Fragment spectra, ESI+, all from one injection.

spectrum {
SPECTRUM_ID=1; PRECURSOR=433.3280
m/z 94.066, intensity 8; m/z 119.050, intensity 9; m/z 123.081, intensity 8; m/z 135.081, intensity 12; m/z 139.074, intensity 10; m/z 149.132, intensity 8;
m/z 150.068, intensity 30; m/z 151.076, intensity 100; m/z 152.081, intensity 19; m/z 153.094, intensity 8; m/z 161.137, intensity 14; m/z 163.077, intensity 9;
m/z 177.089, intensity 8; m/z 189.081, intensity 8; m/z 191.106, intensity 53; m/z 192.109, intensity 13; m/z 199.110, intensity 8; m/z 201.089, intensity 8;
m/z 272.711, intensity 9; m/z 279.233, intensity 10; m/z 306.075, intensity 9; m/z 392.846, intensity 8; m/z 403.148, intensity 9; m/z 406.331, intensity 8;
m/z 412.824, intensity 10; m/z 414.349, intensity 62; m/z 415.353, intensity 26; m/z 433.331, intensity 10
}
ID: Ion formula probably C27H45O4+. The call may need more than this one scan. Confidence 0.59. Observed at 12.6 min.
Peak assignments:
119.050 C8H7O+
123.081 C8H11O+
135.081 C9H11O+
149.132 C11H17+
151.076 C9H11O2+
163.077 C10H11O2+
191.106 C12H15O2+
279.233 C18H31O2+
433.331 C27H45O4+ precursor
Candidates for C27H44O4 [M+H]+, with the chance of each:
0.21 Gitogenin, CC1CCC2(OC1)OC1CC3C4CCC5CC(O)C(O)CC5(C)C4CCC3(C)C1C2C
0.05 5beta-spirostan-1beta,3alpha-diol, CC1CCC2(OC1)OC1CC3C4CCC5CC(O)CC(O)C5(C)C4CCC3(C)C1C2C
0.05 Digalogenin, CC1CCC2(OC1)OC1C(O)C3C4CCC5CC(O)CCC5(C)C4CCC3(C)C1C2C
0.04 CC1CCC2(OC1)OC1CC3C4CCC5C(O)C(O)CCC5(C)C4CCC3(C)C1C2C
0.03 Chlorogenin, CC1CCC2(OC1)OC1CC3C4CC(O)C5CC(O)CCC5(C)C4CCC3(C)C1C2C
0.62 not listed

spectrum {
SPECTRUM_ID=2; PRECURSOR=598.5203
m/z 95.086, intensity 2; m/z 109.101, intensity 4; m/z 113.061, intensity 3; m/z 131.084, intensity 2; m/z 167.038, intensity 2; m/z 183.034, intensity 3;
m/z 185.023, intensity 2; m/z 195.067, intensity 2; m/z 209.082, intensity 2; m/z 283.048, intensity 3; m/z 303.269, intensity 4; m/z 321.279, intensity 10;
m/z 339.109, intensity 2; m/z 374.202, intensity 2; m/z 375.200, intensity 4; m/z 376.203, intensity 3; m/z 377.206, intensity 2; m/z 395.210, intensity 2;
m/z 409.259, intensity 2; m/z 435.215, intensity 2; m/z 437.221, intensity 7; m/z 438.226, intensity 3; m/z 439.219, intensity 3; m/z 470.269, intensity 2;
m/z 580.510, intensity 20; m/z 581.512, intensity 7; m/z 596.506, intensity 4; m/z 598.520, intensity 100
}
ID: Ion formula probably C39H68NO3+. A better scan would help confirm this. Confidence 0.73. Observed at 12.0 min.
Peak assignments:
95.086 C7H11+
109.101 C8H13+
113.061 C6H9O2+
131.084 C10H11+
303.269 C21H35O+
321.279 C21H37O2+
580.510 C39H66NO2+
598.520 C39H68NO3+ precursor

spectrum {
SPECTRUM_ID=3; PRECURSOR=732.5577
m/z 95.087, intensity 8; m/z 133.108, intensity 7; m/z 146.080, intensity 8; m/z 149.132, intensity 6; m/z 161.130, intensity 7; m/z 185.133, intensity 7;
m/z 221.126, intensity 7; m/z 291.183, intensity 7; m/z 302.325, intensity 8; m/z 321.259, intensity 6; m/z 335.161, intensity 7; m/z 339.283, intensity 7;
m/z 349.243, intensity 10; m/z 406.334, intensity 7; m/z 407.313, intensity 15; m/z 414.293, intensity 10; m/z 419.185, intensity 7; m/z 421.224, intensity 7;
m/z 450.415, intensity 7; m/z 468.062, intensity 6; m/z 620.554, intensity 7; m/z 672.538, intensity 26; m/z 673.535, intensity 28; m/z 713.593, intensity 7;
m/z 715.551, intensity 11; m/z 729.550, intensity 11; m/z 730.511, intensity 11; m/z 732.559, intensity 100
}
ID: Mass differences fit C2H4O2 to 672.538. Fragments with one fitting formula: 95.087 C7H11+. Observed at 12.8 min.

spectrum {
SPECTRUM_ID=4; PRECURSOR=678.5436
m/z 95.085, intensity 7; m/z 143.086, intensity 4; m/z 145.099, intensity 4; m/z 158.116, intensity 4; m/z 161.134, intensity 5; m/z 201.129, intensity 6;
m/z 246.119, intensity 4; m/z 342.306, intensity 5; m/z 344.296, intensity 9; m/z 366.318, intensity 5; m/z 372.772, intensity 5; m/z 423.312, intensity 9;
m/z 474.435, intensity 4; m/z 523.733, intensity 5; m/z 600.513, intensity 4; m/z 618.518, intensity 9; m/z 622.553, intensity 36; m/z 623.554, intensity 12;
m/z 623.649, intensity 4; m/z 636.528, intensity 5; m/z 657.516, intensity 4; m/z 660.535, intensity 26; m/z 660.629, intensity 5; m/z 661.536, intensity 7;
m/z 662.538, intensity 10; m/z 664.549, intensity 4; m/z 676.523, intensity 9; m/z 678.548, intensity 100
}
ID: Mass differences fit H2O to 660.535, C2H2O to 636.528, C2H4O2 to 618.518. Observed at 13.0 min.

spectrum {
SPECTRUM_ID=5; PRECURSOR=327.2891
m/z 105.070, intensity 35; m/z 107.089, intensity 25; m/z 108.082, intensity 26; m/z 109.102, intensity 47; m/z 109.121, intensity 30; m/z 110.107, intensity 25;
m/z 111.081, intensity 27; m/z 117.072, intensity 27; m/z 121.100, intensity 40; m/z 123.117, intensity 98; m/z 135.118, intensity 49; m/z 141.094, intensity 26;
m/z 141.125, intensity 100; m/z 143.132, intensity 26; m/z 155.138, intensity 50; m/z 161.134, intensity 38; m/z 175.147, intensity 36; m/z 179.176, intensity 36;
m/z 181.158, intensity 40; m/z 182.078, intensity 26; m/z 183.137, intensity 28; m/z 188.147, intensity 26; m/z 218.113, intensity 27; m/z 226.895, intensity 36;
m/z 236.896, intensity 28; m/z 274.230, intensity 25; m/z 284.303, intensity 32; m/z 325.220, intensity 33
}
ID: Ion formula probably C20H39O3+. A better scan would help confirm this. Observed at 12.6 min.

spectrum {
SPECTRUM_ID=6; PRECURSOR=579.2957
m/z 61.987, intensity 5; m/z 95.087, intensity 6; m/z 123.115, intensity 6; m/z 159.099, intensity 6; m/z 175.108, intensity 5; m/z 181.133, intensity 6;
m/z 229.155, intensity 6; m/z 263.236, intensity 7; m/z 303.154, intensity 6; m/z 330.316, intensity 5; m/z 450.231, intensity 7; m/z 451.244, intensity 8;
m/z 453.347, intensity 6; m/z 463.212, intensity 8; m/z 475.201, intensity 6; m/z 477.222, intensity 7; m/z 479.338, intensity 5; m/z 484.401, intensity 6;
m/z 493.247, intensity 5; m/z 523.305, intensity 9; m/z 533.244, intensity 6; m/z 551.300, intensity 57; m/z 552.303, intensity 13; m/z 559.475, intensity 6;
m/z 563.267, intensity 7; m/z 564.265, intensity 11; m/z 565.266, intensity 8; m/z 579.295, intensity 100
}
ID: Mass differences fit CO to 551.300. Fragments with one fitting formula: 95.087 C7H11+. Observed at 12.5 min.

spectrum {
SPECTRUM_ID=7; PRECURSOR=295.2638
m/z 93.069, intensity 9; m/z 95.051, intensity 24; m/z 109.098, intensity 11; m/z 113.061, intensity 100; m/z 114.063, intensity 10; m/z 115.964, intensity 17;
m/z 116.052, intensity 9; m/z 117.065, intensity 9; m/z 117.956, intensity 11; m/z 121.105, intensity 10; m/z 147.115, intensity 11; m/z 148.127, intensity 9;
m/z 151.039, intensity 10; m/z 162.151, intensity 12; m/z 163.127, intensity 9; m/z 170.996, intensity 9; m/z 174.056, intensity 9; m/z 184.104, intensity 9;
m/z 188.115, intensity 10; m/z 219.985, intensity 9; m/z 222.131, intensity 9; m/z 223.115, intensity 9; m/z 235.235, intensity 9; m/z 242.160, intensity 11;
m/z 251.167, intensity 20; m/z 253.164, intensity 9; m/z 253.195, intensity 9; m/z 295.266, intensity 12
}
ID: Ion formula probably C19H35O2+. Confidence 0.84. Observed at 12.0 min.
Peak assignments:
93.069 C7H9+
95.051 C6H7O+
113.061 C6H9O2+
295.266 C19H35O2+ precursor
Candidates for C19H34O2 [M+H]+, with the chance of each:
0.07 Sterculic acid, CCCCCCCCC1=C(CCCCCCCC(=O)O)C1
0.04 tridecyl (2E,4E)-hexa-2,4-dienoate, CC=CC=CC(=O)OCCCCCCCCCCCCC
0.04 butan-2-yl (2E,4E)-3,7,11-trimethyldodeca-2,4-dienoate, CCC(C)OC(=O)C=C(C)C=CCC(C)CCCC(C)C
0.85 not listed

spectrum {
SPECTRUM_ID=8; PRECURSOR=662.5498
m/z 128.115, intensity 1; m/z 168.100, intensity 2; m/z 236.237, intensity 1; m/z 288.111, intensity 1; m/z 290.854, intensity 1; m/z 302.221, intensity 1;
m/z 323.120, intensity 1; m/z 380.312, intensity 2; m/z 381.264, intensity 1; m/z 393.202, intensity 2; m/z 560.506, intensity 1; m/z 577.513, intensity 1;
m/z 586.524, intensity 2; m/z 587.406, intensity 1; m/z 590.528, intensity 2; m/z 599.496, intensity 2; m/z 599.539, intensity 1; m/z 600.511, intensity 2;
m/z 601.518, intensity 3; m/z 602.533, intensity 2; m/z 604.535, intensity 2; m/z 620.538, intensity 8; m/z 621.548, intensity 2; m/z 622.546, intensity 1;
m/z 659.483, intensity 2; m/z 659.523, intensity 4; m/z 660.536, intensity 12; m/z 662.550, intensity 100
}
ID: Mass differences fit C2H2O to 620.538, C2H4O2 to 602.533. Observed at 13.2 min.

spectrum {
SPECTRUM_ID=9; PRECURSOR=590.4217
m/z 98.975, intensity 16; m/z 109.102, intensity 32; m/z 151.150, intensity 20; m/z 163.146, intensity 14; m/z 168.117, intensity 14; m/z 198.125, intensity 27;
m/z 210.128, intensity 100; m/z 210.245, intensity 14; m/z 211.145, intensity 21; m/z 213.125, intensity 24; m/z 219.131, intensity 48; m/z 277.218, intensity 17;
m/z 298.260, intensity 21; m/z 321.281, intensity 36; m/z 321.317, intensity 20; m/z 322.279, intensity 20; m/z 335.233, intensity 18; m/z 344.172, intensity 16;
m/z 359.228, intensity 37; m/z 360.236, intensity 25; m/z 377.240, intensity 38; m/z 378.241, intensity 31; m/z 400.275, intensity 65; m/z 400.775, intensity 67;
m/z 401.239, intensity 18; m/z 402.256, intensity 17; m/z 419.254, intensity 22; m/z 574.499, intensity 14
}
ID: Fragments with one fitting formula: 151.150 C11H19+, 109.102 C8H13+. Observed at 12.0 min.

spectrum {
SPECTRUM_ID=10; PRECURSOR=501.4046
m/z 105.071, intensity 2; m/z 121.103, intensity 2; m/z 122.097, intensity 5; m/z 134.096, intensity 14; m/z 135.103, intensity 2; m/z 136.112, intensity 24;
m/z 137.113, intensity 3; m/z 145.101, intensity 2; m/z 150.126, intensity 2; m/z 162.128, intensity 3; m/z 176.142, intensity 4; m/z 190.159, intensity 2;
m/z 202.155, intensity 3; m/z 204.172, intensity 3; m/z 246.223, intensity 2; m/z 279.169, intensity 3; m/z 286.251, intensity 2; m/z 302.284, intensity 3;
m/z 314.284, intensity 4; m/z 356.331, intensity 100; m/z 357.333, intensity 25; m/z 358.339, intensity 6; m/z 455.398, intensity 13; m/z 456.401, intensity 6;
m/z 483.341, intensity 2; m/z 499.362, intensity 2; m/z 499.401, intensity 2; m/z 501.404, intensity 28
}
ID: Formula candidates: C26H53N4O5+, score 0.28. Mass differences fit CH2O2 to 455.398. Observed at 13.2 min.

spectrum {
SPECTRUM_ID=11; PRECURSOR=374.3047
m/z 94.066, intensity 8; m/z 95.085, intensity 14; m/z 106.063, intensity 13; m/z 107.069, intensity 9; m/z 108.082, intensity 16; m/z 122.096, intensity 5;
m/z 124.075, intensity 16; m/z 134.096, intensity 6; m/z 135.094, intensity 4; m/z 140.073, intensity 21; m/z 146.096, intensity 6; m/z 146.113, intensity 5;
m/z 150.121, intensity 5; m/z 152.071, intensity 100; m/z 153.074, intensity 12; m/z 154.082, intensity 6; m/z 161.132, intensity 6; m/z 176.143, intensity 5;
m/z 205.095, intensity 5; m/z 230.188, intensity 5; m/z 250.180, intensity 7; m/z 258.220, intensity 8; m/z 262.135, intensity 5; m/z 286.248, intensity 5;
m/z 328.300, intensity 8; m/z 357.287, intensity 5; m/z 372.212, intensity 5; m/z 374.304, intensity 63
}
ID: Ion formula probably C24H40NO2+. A better scan would help confirm this. Confidence 0.84. Observed at 12.8 min.
Peak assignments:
94.066 C6H8N+
95.085 C7H11+
108.082 C7H10N+
122.096 C8H12N+
124.075 C7H10NO+
134.096 C9H12N+
140.073 C7H10NO2+
146.096 C10H12N+
152.071 C8H10NO2+
161.132 C12H17+
176.143 C12H18N+
250.180 C15H24NO2+
258.220 C18H28N+
328.300 C23H38N+
374.304 C24H40NO2+ precursor

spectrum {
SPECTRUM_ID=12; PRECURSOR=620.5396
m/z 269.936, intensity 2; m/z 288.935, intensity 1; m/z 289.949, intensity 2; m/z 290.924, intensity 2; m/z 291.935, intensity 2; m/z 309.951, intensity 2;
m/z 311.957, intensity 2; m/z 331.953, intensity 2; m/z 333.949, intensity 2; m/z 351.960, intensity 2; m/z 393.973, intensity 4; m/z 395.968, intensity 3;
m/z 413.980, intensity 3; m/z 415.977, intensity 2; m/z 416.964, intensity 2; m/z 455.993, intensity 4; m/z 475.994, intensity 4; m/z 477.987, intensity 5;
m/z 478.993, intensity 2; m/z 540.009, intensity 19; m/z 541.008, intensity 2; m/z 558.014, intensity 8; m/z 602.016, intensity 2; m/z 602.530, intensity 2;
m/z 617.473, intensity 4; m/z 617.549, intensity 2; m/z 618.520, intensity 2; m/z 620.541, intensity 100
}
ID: Reads as inorganic or metal-containing ion. Confidence 0.80. Observed at 13.1 min.

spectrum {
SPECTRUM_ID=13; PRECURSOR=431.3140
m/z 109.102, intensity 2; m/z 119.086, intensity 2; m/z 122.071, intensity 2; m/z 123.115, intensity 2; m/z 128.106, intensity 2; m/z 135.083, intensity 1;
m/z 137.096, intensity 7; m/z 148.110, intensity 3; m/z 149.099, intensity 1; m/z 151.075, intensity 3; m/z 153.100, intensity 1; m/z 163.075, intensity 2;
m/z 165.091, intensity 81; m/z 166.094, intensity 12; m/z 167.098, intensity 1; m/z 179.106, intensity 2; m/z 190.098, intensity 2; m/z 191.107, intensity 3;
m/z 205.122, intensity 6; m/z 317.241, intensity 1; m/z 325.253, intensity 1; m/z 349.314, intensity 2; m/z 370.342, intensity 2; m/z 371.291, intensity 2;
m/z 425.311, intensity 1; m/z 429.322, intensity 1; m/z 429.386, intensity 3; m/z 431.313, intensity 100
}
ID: Formula candidates: C22H43N2O6+, score 0.19. Observed at 13.1 min.

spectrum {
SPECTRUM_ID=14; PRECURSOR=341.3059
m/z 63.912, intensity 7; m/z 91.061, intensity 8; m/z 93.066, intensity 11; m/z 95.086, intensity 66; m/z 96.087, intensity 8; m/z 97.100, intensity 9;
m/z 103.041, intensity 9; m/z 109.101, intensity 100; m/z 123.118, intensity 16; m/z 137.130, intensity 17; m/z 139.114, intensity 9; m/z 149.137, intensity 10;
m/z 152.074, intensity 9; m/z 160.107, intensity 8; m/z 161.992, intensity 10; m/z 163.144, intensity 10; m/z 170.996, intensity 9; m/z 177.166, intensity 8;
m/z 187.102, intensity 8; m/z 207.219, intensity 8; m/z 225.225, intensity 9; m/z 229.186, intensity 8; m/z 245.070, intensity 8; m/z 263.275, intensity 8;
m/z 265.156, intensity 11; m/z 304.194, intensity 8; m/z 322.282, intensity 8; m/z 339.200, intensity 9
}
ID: Ion formula probably C21H41O3+. Confidence 0.86. Observed at 12.2 min.
Peak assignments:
95.086 C7H11+
97.100 C7H13+
103.041 C4H7O3+
109.101 C8H13+
123.118 C9H15+
139.114 C9H15O+
177.166 C13H21+
263.275 C19H35+

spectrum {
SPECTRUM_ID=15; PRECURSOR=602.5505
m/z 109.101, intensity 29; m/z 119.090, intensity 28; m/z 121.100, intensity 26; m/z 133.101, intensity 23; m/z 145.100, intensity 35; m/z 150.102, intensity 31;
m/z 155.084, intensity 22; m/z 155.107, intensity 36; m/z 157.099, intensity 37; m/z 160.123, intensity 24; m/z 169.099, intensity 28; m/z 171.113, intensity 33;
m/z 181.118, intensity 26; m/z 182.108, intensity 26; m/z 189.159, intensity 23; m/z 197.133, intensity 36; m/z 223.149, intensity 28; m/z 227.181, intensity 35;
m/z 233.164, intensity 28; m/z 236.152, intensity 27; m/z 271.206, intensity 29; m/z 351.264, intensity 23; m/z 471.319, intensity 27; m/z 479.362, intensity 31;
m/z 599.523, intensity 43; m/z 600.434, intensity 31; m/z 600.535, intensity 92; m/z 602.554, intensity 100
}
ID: Formula candidates: C34H72N3O5+, score 0.17. Observed at 12.2 min.

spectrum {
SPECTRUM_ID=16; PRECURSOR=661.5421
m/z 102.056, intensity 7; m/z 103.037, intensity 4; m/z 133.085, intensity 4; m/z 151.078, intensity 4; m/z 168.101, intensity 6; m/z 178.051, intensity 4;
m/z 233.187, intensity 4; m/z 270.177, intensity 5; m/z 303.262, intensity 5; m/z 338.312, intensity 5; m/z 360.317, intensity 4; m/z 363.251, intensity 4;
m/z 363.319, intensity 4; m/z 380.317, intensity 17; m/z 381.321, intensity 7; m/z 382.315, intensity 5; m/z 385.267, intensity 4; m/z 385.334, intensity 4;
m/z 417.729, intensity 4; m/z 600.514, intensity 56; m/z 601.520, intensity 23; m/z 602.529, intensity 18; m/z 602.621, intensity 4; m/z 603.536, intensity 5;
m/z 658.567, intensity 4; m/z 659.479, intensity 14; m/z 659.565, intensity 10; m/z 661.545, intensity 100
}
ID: Mass differences fit C2H4O2 to 601.520. Fragments with one fitting formula: 102.056 C4H8NO2+. Observed at 13.0 min.

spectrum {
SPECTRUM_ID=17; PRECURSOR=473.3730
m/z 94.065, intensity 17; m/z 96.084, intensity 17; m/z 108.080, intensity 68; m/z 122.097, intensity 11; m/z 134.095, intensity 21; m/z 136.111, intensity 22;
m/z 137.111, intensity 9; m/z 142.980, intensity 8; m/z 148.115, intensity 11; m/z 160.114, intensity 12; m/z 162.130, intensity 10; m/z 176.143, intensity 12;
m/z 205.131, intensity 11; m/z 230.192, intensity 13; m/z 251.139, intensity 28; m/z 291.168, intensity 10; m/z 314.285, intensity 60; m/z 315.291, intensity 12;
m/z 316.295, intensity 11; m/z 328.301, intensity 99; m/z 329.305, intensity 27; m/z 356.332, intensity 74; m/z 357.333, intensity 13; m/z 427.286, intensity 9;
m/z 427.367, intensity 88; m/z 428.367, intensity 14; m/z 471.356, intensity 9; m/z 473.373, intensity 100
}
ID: Formula candidates: C29H49N2O3+, score 0.48. Mass differences fit CH2O2 to 427.367. Fragments with one fitting formula: 122.097 C8H12N+. Observed at 12.9 min.

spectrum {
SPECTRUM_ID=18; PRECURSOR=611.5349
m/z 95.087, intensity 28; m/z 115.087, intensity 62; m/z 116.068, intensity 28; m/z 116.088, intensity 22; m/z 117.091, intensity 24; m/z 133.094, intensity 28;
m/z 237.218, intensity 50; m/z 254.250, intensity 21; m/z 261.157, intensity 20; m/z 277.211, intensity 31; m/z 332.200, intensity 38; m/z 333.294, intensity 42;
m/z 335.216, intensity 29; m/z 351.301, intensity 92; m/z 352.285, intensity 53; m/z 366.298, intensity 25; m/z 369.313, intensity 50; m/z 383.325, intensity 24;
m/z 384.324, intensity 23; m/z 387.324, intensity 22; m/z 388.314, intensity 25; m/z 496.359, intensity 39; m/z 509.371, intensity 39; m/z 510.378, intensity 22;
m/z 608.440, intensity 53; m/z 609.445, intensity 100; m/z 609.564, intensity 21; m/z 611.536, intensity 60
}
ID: Ion formula probably C36H71N2O5+. A better scan would help confirm this. Observed at 13.0 min.

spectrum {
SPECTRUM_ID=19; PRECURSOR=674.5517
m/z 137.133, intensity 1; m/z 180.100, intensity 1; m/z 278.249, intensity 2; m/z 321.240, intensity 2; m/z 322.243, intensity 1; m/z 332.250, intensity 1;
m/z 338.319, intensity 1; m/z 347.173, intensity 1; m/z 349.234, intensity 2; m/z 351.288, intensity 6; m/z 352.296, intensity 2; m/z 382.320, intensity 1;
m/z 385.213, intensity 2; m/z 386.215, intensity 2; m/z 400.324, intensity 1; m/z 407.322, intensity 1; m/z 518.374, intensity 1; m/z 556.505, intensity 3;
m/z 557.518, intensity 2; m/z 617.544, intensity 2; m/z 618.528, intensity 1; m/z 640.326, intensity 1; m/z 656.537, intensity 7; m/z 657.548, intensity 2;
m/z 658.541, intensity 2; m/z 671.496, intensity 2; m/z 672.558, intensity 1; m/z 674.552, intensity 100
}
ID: Formula candidates: C37H76N3O5S+, score 0.31. Mass differences fit H2O to 656.537. Observed at 12.4 min.

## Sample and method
The study covers: Homo sapiens, Rattus norvegicus
Acquired on: maXis
Preparation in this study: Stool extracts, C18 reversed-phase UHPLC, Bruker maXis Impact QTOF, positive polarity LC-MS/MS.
This injection: material: stool; method: C18 RP-UHPLC, positive mode, Bruker maXis Impact
Study: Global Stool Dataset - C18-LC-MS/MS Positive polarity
